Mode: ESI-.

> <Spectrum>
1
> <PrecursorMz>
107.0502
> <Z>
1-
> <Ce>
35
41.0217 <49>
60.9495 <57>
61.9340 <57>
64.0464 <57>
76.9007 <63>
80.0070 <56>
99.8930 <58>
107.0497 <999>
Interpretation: Tentative composition C7H7O-. Possibly formed in the source. RT = 7.4 min

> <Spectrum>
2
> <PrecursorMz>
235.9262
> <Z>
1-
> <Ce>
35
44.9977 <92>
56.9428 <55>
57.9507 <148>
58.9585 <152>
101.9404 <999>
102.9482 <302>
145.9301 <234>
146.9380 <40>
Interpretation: Likely inorganic or metal-containing ion. Confidence 0.80. RT = 7.4 min

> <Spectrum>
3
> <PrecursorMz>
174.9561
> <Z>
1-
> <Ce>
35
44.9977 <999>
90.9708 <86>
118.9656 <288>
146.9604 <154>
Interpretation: Likely inorganic or metal-containing ion. Confidence 0.80. RT = 7.4 min

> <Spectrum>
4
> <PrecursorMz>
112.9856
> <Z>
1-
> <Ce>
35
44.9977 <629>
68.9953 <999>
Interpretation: Likely Trifluoroacetic acid, O=C(O)C(F)(F)F (C2HF3O2, [M-H]-). Confidence 0.81. RT = 7.4 min.
Assigned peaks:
- 68.9953 = CF3- loss of CO2
Chance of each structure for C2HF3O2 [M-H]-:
- Trifluoroacetic acid, O=C(O)C(F)(F)F 81%
- something else 19%

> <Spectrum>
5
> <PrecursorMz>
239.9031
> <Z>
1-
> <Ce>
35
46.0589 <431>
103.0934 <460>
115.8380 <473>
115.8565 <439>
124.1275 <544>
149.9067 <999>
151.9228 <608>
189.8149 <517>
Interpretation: Likely inorganic or metal-containing ion. Confidence 0.65. RT = 7.4 min

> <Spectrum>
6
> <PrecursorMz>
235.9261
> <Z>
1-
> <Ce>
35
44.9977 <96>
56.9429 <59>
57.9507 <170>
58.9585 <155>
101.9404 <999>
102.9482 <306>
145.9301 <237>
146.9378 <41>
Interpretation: Likely inorganic or metal-containing ion. Confidence 0.80. RT = 7.4 min

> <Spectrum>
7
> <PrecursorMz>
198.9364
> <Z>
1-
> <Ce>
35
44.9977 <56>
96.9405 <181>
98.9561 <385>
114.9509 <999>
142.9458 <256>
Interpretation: Likely inorganic or metal-containing ion. Confidence 0.80. RT = 7.4 min

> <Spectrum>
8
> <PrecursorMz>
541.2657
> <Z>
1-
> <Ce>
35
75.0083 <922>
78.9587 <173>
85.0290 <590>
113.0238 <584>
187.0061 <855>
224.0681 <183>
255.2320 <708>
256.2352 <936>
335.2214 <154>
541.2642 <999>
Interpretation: Tentative composition C27H41O11-. This scan alone may not settle the call. Confidence 0.77. RT = 7.4 min.
Assigned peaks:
- 75.0083 = C2H3O3-
- 85.0290 = C4H5O2-
- 113.0238 = C5H5O3-
- 224.0681 = C11H12O5-•
- 255.2320 = C16H31O2-
- 335.2214 = C20H31O4-
- 541.2642 = C27H41O11- (precursor)

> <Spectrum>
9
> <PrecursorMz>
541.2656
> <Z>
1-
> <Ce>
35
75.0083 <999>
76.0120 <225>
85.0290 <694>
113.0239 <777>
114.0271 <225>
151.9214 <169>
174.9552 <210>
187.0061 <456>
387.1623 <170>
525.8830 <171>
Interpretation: Tentative composition C27H41O11-. Confidence 0.79. RT = 7.4 min.
Assigned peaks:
- 75.0083 = C2H3O3-
- 85.0290 = C4H5O2-
- 113.0239 = C5H5O3-

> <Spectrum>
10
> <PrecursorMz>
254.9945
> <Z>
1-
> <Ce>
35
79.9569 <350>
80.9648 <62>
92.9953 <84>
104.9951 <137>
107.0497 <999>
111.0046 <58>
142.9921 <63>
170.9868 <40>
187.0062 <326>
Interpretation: Likely p-Cresol sulfate, Cc1ccc(OS(=O)(=O)O)cc1 (C7H8O4S, [M-H+HCOONa]-). Likely class: Organic sulfuric acids and derivatives. Another ion of the same compound would help confirm this. Confidence 0.70. The spectrum may be mixed. RT = 7.4 min.
Assigned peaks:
- 80.9648 = HO3S-
- 92.9953 = C3H2NaO2-
- 104.9951 = C4H2NaO2-
- 107.0497 = C7H7O- (piece *Oc1ccc(C)cc1)
- 142.9921 = C7H4NaS-
- 187.0062 = C7H7O4S- loss of CHNaO2

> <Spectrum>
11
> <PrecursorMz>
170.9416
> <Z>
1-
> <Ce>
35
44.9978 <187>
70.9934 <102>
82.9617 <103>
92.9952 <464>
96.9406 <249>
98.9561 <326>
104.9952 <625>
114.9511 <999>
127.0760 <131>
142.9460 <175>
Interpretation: Formula: undetermined. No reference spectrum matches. The spectrum may be mixed. RT = 7.4 min

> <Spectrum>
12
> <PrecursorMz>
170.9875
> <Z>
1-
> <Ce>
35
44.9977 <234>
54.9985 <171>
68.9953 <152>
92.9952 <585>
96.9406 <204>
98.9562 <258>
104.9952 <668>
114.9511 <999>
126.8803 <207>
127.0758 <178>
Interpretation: Tentative composition C5F5O-. This spectrum alone may not be enough to confirm it. Much of the strong signal is not assigned to this ion. The spectrum may be mixed. RT = 7.5 min

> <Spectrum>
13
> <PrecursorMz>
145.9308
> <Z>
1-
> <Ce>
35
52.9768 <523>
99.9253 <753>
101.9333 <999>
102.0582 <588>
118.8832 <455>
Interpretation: Likely inorganic or metal-containing ion. Confidence 0.65. RT = 7.4 min

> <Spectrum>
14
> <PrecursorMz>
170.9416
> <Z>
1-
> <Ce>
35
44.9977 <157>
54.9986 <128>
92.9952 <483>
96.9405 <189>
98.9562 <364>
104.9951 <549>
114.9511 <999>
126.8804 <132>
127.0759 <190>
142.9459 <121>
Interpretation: Formula: undetermined. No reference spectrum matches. The spectrum may be mixed. RT = 7.4 min

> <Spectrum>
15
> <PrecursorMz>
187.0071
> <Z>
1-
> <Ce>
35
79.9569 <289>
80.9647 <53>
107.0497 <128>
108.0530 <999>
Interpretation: Composition C7H7O4S-; not identified further. Much of the strong signal is not assigned to this ion. RT = 7.3 min

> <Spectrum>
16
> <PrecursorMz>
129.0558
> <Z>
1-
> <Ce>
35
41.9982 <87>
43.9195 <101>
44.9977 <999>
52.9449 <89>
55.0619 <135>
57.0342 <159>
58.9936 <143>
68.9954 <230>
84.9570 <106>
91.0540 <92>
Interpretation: Tentative composition C6H9O3-. Confidence 0.84. RT = 7.4 min.
Assigned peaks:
- 44.9977 = CHO2- loss of C5H8O
- 57.0342 = C3H5O- loss of C3H4O2

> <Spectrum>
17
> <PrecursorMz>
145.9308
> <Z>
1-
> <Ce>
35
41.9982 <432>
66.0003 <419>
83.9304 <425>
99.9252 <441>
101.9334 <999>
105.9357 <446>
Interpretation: Likely inorganic or metal-containing ion. Confidence 0.80. RT = 7.3 min

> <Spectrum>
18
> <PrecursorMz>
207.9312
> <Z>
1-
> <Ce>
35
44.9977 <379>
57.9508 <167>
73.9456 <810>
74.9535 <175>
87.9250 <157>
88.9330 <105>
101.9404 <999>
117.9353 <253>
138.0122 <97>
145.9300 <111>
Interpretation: Likely inorganic or metal-containing ion. Confidence 0.80. RT = 7.4 min

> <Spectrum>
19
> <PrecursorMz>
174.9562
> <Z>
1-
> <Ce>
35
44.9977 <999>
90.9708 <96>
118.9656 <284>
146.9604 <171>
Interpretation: Likely inorganic or metal-containing ion. Confidence 0.80. RT = 7.4 min

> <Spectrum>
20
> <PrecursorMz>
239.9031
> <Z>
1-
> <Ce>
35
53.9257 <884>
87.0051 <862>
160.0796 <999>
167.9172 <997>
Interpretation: Tentative composition C6HCl3NO3-. This scan alone may not settle the call. Much of the strong signal is not assigned to this ion. RT = 7.3 min

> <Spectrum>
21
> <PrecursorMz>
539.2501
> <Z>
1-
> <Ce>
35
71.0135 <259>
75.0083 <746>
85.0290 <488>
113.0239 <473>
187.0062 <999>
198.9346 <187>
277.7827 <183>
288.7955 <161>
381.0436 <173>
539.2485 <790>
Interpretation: Composition C27H39O11-; not identified further. This scan alone may not settle the call. RT = 7.4 min

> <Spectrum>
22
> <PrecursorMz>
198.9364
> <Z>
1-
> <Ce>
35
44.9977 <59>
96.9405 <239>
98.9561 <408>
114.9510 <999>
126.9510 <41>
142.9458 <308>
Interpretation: Likely inorganic or metal-containing ion. Confidence 0.80. RT = 7.3 min

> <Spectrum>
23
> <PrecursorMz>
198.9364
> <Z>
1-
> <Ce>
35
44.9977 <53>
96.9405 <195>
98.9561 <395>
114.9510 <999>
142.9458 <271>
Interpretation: Likely inorganic or metal-containing ion. Confidence 0.80. RT = 7.4 min

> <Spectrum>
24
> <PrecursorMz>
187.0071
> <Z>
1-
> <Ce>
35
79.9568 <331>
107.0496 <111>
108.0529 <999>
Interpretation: Composition C7H7O4S-; not identified further. Much of the strong signal is not assigned to this ion. RT = 7.4 min

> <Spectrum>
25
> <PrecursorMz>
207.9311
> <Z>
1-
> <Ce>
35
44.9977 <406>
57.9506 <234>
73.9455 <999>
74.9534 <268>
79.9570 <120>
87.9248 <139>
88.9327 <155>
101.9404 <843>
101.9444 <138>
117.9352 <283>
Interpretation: Likely inorganic or metal-containing ion. Confidence 0.80. RT = 7.4 min

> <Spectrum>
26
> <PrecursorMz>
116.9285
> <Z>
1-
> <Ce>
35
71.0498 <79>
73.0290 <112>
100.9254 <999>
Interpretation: Formula: undetermined. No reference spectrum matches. RT = 7.5 min

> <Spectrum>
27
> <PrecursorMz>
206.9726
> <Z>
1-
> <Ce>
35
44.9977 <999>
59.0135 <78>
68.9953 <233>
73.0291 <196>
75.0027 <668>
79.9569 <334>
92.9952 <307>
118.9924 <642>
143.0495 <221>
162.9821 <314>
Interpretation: Precursor loses CO2 to 162.9821. Formula: undetermined. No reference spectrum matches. The spectrum may be mixed. RT = 7.4 min

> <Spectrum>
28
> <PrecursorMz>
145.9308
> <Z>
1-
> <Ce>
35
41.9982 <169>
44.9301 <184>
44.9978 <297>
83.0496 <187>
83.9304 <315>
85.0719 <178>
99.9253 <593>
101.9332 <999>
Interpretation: Likely inorganic or metal-containing ion. Confidence 0.80. RT = 7.5 min

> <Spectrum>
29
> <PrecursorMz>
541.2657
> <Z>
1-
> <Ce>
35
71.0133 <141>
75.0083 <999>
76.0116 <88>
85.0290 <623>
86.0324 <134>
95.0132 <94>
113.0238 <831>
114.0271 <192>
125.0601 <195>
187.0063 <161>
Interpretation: Likely formula C27H42O11 ([M-H]-, ion C27H41O11-). Confidence 0.85. RT = 7.4 min.
Assigned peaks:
- 71.0133 = C3H3O2-
- 75.0083 = C2H3O3-
- 85.0290 = C4H5O2-
- 95.0132 = C5H3O2-
- 113.0238 = C5H5O3-
- 125.0601 = C7H9O2-
Chance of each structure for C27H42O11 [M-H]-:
- Cortolone-3-glucuronide, CC12CC(OC3OC(C(=O)O)C(O)C(O)C3O)CCC1CCC1C2C(=O)CC2(C)C1CCC2(O)C(O)CO 24%
- CC12CCC(O)CC1CCC1C2C(O)CC2(C)C1CCC2(O)C(=O)COC1OC(C(=O)O)C(O)C(O)C1O 13%
- CC12CCC(OC3OC(C(=O)O)C(O)C(O)C3O)CC1CCC1C2C(O)CC2(C)C1CCC2(O)C(=O)CO 13%
- something else 50%

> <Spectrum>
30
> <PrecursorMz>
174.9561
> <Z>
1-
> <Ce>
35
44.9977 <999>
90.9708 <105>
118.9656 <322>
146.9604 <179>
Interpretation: Likely inorganic or metal-containing ion. Confidence 0.80. RT = 7.3 min

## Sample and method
Organism: Homo sapiens
Acquired on: Thermo Orbitrap Fusion Lumos Tribrid
Study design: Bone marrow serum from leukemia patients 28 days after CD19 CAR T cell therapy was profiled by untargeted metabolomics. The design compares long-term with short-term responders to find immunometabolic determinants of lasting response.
Method: reversed-phase negative
Treatment: CD19 CAR T cell therapy
Clinical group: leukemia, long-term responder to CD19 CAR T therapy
Material: bone marrow serum
Time: day 28 after CAR T infusion
Data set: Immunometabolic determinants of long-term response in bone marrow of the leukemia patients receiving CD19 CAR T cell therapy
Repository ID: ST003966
